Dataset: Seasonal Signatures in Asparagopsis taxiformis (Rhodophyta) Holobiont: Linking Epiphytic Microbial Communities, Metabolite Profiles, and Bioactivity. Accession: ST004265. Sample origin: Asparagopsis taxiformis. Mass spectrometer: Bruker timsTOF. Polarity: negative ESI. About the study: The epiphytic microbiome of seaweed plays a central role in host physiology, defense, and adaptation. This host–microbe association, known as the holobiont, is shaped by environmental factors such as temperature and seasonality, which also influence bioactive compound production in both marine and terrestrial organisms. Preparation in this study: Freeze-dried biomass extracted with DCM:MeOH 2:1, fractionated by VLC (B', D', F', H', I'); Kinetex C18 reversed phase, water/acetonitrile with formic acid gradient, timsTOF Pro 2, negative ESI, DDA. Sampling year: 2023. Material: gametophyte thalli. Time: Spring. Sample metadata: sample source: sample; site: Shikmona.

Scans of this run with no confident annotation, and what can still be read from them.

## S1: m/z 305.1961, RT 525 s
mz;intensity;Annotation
219.087;100;C9H15O6- (C6H14 lost)
220.087;7;
221.065;6;
289.164;41;
290.168;6;
305.196;39;C15H29O6- (precursor)
Interpretation: Ion formula probably C15H29O6-. A better scan would help confirm this.

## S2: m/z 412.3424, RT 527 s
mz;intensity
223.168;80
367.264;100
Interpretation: Ion formula probably C24H46NO4-. This ion alone may not settle the call. Much of the strong signal is not assigned to this ion.

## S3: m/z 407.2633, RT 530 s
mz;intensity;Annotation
389.254;100;C20H37O7- (H2O lost)
390.255;34;
407.269;26;C20H39O8- (precursor)
Interpretation: Ion formula probably C20H39O8-. A better scan would help confirm this.

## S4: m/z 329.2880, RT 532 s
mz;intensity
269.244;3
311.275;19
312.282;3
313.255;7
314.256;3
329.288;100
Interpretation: Ion formula probably C20H41OS-. A better scan would help confirm this.

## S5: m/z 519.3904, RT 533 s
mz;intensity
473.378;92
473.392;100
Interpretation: Composition C28H55O8-; not identified further. A better scan would help confirm this.

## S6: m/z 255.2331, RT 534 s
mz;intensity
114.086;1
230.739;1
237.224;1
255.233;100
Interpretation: Ion formula probably C16H31O2-. A better scan would help confirm this.

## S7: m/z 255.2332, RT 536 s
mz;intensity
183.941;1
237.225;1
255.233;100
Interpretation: Composition C16H31O2-; not identified further. A better scan would help confirm this.

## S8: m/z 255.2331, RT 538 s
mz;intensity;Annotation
209.217;1;
237.222;1;C16H29O- (H2O lost)
255.233;100;C16H31O2- (precursor)
Interpretation: C16H31O2-; most likely C16H32O2 as [M-H]-. No structure assigned. A better scan would help confirm this.

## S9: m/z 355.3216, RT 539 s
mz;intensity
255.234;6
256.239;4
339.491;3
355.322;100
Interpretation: Composition C22H43O3-; not identified further.

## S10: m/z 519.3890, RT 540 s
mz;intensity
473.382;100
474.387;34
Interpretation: Composition C28H55O8-; not identified further. A better scan would help confirm this.

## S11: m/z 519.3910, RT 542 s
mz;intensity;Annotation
473.384;100;C27H53O6- (CH2O2 lost)
474.393;53;
475.363;74;C26H51O7- (C2H4O lost)
Interpretation: Composition C28H55O8-; not identified further. A better scan would help confirm this.

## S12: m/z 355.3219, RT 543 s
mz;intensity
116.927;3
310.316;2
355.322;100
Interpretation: Composition C22H43O3-; not identified further. A better scan would help confirm this.

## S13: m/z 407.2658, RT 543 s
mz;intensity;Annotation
389.254;100;C20H37O7- (H2O lost)
390.255;37;
407.263;28;C20H39O8- (precursor)
Interpretation: Composition C20H39O8-; not identified further. A better scan would help confirm this.

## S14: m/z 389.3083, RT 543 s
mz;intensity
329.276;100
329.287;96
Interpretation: Composition C25H41O3-; not identified further. A better scan would help confirm this. Much of the strong signal is not assigned to this ion.

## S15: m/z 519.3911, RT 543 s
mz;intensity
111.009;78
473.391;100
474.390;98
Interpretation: Ion formula probably C28H55O8-. A better scan would help confirm this.

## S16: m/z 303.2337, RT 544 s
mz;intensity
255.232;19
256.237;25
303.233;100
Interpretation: Ion formula probably C20H31O2-. A better scan would help confirm this.
